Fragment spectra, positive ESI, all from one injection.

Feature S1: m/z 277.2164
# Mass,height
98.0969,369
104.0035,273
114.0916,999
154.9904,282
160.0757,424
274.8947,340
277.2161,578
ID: Ion formula probably C18H29O2+. Another ion of the same compound would help confirm this. The spectrum may be mixed. Observed at 18 s. Energy setting: 40.

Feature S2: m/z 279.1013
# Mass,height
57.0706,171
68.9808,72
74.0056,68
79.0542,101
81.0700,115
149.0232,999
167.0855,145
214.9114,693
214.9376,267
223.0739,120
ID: The ion is C18H15O3+. A better scan would help confirm this. The spectrum may be mixed. Observed at 18 s. Energy setting: 40.
Peaks:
79.0542: C6H7+
81.0700: C6H9+ loss of C12H6O3
149.0232: C8H5O3+ loss of C10H10
167.0855: C13H11+ loss of C5H4O3

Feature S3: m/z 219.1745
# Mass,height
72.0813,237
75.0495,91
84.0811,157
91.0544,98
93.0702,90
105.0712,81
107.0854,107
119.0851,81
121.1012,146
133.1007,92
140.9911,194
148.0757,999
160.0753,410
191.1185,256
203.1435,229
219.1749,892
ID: By mass alone: 121.1012 C9H13+, 107.0854 C8H11+, 93.0702 C7H9+, 91.0544 C7H7+. The spectrum may be mixed. Observed at 17 s. Energy setting: 40.

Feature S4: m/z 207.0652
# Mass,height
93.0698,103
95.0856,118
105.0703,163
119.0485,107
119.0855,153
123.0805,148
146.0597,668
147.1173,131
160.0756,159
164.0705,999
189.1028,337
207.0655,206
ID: Ion formula probably C11H11O4+. Another ion of the same compound would help confirm this. The spectrum may be mixed. Observed at 19 s. Energy setting: 40.

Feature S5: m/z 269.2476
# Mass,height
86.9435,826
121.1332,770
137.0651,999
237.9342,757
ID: Ion formula probably C17H33O2+. Some main peaks are unassigned, so the spectrum may be mixed. The spectrum may be mixed. Observed at 19 s. Energy setting: 40.

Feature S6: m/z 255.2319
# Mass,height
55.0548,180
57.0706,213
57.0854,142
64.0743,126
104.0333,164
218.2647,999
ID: The ion is C16H31O2+. A better scan would help confirm this. Some main peaks are unassigned, so the spectrum may be mixed. The spectrum may be mixed. Observed at 19 s. Energy setting: 40.

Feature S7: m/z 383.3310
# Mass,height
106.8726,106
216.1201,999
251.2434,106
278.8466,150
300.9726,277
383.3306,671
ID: Ion formula probably C27H43O+. A better scan would help confirm this. Some main peaks are unassigned, so the spectrum may be mixed. Observed at 19 s. Energy setting: 40.

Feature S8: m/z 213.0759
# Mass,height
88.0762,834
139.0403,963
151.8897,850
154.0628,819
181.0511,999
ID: Ion formula probably C10H13O5+. The spectrum may be mixed. Observed at 19 s. Energy setting: 40.

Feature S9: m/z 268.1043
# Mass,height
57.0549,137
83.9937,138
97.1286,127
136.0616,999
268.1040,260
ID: Ion formula probably C10H14N5O4+. Observed at 18 s. Energy setting: 40.
Peaks:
136.0616: C5H6N5+ loss of C5H8O4
268.1040: C10H14N5O4+ (precursor)
Structure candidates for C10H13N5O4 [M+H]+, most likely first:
2-(6-aminopurin-9-yl)-5-methoxyoxolane-3,4-diol, COC1OC(n2cnc3c(N)ncnc32)C(O)C1O (0.26)
Adenosine, Nc1ncnc2c1ncn2C1OC(CO)C(O)C1O (0.04)
2-(hydroxymethyl)-5-(2-imino-1H-purin-9-yl)oxolane-3,4-diol, N=c1nc2c(c[nH]1)ncn2C1OC(CO)C(O)C1O (0.04)
none of these (0.66)

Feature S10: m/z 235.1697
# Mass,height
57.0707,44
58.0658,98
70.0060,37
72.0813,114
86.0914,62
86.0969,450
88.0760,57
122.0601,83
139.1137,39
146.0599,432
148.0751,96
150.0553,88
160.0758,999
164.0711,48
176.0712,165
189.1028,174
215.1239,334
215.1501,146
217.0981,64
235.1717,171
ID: By mass alone: 86.0969 C5H12N+, 72.0813 C4H10N+, 58.0658 C3H8N+. Often a marker: 86.0969 (leucine or isoleucine immonium); isomers are possible. The spectrum may be mixed. Observed at 18 s. Energy setting: 40.

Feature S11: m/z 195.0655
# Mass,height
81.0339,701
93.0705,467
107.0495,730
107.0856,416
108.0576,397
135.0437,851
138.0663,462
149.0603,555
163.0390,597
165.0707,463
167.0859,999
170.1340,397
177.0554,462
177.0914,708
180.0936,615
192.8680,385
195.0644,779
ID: The ion is C10H11O4+. The spectrum may be mixed. Observed at 19 s. Energy setting: 40.
Peaks:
81.0339: C5H5O+ loss of C5H6O3
93.0705: C7H9+ loss of C3H2O4
107.0495: C7H7O+ loss of C3H4O3
107.0856: C8H11+ loss of C2O4
108.0576: C7H8O+•
135.0437: C8H7O2+ loss of C2H4O2
149.0603: C9H9O2+ loss of CH2O2
163.0390: C9H7O3+ loss of CH4O
177.0554: C10H9O3+ loss of H2O
195.0644: C10H11O4+ (precursor)
Structure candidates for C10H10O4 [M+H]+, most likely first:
Methyl 2,5-dihydroxycinnamate, COC(=O)C=Cc1cc(O)ccc1O (0.34)
none of these (0.66)

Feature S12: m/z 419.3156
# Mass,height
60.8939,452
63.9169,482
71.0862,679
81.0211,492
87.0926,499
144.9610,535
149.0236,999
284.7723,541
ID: The ion is C26H43O4+. Some main peaks are unassigned, so the spectrum may be mixed. Observed at 17 s. Energy setting: 40.

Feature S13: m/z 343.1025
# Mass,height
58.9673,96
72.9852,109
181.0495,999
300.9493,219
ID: Ion formula probably C15H19O9+. Observed at 18 s. Energy setting: 40.
Peaks:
181.0495: C9H9O4+ loss of C6H10O5

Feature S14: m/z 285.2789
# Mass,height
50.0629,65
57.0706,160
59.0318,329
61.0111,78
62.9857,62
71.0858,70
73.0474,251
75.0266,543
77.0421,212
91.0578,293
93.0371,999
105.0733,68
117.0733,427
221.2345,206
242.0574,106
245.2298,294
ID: Ion formula probably C18H37O2+. The call may need more than this one scan. Some main peaks are unassigned, so the spectrum may be mixed. The spectrum may be mixed. Observed at 17 s. Energy setting: 40.

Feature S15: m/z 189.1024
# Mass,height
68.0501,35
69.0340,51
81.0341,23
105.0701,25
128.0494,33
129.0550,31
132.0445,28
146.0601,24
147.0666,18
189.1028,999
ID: Ion formula probably C11H13N2O+. Possibly formed in the source. The spectrum may be mixed. Observed at 19 s. Energy setting: 40.
Peaks:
68.0501: C4H6N+ loss of C7H7NO
69.0340: C4H5O+ loss of C7H8N2
81.0341: C5H5O+ loss of C6H8N2
105.0701: C8H9+ loss of C3H4N2O
128.0494: C9H6N+ loss of C2H7NO
132.0445: C8H6NO+ loss of C3H7N
146.0601: C9H8NO+ loss of C2H5N
189.1028: C11H13N2O+ (precursor)

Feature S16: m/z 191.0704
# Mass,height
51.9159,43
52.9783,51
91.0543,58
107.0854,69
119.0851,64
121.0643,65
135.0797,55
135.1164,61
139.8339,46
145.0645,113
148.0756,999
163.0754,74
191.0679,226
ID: Ion formula probably C11H11O3+. Another ion of the same compound would help confirm this. The spectrum may be mixed. Observed at 18 s. Energy setting: 40.

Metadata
Species: Triticum aestivum
Acquired on: Thermo Q Exactive HF-X Orbitrap
Run details: material: grain; extract: 80% methanol; strain: Zhoumai 22; method: positive polarity, C18; cultivar: ZM22; sample source: wheat grains
Data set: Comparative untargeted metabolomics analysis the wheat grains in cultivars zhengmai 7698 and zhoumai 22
